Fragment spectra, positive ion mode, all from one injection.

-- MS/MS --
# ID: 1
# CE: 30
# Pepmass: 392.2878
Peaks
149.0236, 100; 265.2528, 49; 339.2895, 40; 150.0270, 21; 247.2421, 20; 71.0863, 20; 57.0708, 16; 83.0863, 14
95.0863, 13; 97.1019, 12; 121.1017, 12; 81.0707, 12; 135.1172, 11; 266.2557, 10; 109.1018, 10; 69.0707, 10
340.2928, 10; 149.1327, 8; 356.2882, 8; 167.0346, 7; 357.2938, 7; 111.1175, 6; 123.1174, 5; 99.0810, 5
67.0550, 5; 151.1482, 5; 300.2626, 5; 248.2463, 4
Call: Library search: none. No confident formula. The spectrum may be mixed. tR 571 s.

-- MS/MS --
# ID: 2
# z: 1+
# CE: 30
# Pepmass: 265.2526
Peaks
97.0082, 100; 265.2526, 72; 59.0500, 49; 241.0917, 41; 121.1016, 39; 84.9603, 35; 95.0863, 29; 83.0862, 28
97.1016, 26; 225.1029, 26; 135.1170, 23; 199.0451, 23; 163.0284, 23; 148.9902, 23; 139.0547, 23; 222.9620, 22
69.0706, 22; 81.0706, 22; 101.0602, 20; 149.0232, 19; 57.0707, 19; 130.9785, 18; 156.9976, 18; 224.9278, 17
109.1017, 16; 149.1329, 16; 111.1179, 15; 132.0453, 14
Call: Best ion formula, uncertain: C18H33O+. The call may need more than this one scan. Much of the strong signal is not assigned to this ion. tR 571 s.

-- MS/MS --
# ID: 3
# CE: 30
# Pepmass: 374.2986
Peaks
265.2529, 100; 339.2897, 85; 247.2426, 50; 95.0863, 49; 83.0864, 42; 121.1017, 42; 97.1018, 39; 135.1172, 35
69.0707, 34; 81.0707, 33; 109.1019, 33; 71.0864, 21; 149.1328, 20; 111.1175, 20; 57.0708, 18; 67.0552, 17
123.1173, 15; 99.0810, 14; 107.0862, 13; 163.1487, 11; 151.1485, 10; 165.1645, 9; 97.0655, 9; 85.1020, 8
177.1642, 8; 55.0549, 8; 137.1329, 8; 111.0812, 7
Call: Best ion formula, uncertain: C21H41O5+. The selected precursor is its M+1 isotope peak. tR 573 s.

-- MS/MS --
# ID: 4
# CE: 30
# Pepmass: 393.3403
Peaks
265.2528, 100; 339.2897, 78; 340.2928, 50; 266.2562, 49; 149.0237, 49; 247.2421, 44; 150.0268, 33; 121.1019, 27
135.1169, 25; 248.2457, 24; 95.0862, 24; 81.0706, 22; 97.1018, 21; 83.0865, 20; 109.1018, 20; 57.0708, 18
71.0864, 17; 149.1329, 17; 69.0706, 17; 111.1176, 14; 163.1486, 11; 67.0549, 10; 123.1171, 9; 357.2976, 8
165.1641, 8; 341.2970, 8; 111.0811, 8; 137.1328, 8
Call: Likely the lipid MG 18:0;O (C21H42O5, [M+NH4]+). The selected precursor is its M+1 isotope peak. tR 573 s.

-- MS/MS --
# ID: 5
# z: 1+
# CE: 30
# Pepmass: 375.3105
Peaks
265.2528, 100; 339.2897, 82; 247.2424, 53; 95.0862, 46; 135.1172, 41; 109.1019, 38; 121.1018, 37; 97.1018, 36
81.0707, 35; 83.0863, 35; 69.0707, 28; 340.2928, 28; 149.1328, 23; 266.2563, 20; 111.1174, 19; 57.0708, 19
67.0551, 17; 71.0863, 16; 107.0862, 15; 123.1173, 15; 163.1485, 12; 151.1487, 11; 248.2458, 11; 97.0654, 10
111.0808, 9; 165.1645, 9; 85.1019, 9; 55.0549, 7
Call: Likely the lipid MG 18:0;O (C21H42O5, [M+H]+). tR 575 s.
Peak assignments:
  55.0549 C4H7+
  57.0708 C4H9+
  67.0551 C5H7+
  69.0707 C5H9+
  71.0863 C5H11+
  81.0707 C6H9+
  83.0863 C6H11+
  85.1019 C6H13+
  95.0862 C7H11+
  97.0654 C6H9O+
  97.1018 C7H13+
  107.0862 C8H11+
  109.1019 C8H13+
  111.0808 C7H11O+
  111.1174 C8H15+
  121.1018 C9H13+
  123.1173 C9H15+
  135.1172 C10H15+
  149.1328 C11H17+
  151.1487 C11H19+
  163.1485 C12H19+
  165.1645 C12H21+
  247.2424 C18H31+
  265.2528 C18H33O+
  339.2897 C21H39O3+ (2 H2O lost)

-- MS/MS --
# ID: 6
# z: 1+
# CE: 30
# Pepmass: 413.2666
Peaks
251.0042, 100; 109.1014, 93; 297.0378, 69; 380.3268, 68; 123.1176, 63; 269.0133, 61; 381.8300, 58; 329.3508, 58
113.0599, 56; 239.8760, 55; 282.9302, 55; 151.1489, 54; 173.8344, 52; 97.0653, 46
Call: The ion is C21H42KO5+. This ion alone may not settle the call. Much of the strong signal is not assigned to this ion. tR 575 s.

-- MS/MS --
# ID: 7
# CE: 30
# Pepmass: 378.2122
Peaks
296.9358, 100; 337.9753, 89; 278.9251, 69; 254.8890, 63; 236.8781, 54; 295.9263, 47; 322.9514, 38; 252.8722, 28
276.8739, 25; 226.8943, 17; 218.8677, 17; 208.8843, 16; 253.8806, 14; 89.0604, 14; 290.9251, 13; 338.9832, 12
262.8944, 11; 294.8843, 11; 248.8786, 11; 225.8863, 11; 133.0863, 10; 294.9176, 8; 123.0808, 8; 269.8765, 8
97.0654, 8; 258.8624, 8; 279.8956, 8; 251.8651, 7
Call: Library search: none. No confident formula. The spectrum may be mixed. tR 577 s.

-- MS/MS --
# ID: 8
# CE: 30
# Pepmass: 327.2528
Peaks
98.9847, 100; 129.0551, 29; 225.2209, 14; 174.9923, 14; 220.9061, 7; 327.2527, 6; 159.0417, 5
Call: Best ion formula, uncertain: C19H35O4+. The call may need more than this one scan. Much of the strong signal is not assigned to this ion. The spectrum may be mixed. tR 581 s.

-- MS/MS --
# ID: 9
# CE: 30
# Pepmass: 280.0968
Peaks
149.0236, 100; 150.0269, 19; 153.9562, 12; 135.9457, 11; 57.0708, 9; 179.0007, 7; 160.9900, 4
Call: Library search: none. Formula candidates: C17H14NO3+, score 0.47. The spectrum may be mixed. tR 583 s.

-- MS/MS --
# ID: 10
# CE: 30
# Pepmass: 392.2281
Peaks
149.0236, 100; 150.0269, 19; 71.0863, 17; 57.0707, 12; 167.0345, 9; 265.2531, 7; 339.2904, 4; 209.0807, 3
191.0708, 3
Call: Best ion formula, uncertain: C18H34NO8+. The call may need more than this one scan. The spectrum may be mixed. tR 583 s.
Peak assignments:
  57.0707 C4H9+
  71.0863 C5H11+
  149.0236 C8H5O3+
  167.0345 C8H7O4+

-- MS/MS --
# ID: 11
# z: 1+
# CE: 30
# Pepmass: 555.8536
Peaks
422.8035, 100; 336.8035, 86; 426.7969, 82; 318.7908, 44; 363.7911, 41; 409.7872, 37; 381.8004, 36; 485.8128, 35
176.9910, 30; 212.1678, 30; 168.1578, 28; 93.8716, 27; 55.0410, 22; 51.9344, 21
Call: Likely inorganic or metal-containing ion. tR 586 s.

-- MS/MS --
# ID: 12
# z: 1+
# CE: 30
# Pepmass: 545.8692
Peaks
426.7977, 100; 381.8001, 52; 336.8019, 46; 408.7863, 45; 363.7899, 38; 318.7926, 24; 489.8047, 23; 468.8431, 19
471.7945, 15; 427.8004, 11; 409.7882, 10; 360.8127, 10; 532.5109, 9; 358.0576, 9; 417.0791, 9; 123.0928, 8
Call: Likely inorganic or metal-containing ion. tR 586 s.

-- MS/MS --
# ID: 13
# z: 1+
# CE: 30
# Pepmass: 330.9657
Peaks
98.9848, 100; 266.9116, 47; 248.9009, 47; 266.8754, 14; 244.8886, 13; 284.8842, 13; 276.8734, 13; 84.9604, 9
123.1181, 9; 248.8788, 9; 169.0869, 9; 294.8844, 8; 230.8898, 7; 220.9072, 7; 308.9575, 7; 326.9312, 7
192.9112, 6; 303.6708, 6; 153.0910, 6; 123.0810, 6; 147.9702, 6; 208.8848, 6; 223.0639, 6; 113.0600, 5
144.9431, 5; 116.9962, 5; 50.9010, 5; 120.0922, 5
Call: Likely inorganic or metal-containing ion. tR 594 s.

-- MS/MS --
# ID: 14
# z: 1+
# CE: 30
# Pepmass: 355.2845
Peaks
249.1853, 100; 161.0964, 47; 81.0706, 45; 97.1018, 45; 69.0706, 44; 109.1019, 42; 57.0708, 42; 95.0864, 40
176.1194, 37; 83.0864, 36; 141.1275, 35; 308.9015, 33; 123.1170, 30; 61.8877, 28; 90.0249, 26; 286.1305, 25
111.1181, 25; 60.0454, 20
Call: Best ion formula, uncertain: C21H39O4+. tR 596 s.
Peak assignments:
  57.0708 C4H9+
  69.0706 C5H9+
  81.0706 C6H9+
  83.0864 C6H11+
  95.0864 C7H11+
  97.1018 C7H13+
  109.1019 C8H13+
  111.1181 C8H15+
  123.1170 C9H15+
  141.1275 C9H17O+
  161.0964 C11H13O+
  176.1194 C12H16O+•

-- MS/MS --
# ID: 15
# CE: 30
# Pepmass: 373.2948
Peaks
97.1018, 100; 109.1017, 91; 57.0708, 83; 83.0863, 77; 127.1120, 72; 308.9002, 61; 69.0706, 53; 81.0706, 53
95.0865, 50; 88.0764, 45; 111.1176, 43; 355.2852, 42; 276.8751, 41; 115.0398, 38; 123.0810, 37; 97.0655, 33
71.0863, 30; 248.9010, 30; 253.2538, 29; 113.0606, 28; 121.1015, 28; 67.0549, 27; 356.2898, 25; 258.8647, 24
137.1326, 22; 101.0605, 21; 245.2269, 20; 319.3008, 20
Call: Ion C21H41O5+, likely [M+H]+ of C21H40O5; structure open. tR 598 s.
Peak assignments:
  57.0708 C4H9+
  67.0549 C5H7+
  69.0706 C5H9+
  71.0863 C5H11+
  81.0706 C6H9+
  83.0863 C6H11+
  95.0865 C7H11+
  97.0655 C6H9O+
  97.1018 C7H13+
  101.0605 C5H9O2+
  109.1017 C8H13+
  111.1176 C8H15+
  113.0606 C6H9O2+
  115.0398 C5H7O3+
  121.1015 C9H13+
  123.0810 C8H11O+
  127.1120 C8H15O+
  137.1326 C10H17+
  245.2269 C18H29+
  253.2538 C17H33O+
  355.2852 C21H39O4+ (H2O lost)

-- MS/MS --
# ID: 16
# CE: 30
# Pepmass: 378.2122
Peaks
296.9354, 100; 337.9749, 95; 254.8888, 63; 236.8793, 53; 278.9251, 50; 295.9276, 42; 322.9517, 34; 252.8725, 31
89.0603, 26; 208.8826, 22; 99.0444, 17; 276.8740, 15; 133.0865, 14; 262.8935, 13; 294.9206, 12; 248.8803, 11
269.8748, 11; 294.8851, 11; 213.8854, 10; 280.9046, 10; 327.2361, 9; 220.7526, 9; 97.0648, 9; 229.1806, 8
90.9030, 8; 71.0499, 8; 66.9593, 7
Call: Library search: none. No confident formula. tR 602 s.

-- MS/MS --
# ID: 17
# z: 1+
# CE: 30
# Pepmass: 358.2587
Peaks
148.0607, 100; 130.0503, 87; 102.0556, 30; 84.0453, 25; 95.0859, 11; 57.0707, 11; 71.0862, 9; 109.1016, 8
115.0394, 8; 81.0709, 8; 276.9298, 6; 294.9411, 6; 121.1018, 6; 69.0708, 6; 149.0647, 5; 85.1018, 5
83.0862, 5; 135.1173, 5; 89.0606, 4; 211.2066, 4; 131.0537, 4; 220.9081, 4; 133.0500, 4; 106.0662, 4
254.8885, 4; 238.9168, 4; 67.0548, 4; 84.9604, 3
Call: Likely 2-(tetradecanoylamino)pentanedioic acid, CCCCCCCCCCCCCC(=O)NC(CCC(=O)O)C(=O)O or a close isomer (C19H35NO5, [M+H]+). Likely class: Carboxylic acids and derivatives. tR 602 s.
Chance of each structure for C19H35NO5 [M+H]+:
  2-(tetradecanoylamino)pentanedioic acid, CCCCCCCCCCCCCC(=O)NC(CCC(=O)O)C(=O)O 0.82
  other 0.18
Peak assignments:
  57.0707 C4H9+
  69.0708 C5H9+
  71.0862 C5H11+
  81.0709 C6H9+
  83.0862 C6H11+
  84.0453 C4H6NO+
  85.1018 C6H13+
  95.0859 C7H11+
  102.0556 C4H8NO2+
  109.1016 C8H13+
  115.0394 C5H7O3+
  121.1018 C9H13+
  130.0503 C5H8NO3+
  135.1173 C10H15+
  148.0607 C5H10NO4+
  211.2066 C14H27O+

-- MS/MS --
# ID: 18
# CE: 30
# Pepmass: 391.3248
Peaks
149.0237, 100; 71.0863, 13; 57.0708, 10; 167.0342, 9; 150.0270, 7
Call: The ion is C21H44NO5+. The selected precursor is its M+1 isotope peak. The spectrum may be mixed. tR 602 s.

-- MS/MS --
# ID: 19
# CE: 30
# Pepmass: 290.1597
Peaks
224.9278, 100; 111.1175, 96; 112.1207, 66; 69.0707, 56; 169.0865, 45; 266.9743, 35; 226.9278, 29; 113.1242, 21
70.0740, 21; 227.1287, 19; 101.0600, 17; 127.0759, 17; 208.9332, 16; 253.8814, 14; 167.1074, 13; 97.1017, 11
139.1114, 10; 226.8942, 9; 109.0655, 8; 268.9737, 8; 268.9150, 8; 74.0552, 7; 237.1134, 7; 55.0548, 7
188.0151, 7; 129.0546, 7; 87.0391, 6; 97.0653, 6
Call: Best ion formula, uncertain: C13H24NO6+. Much of the strong signal is not assigned to this ion. The spectrum may be mixed. tR 604 s.

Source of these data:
Study organism: Reticulitermes speratus
Mass spectrometer: Q Exactive
Sample: tissue: Queen food; isolate: QF_MT552; organism: Reticulitermes speratus
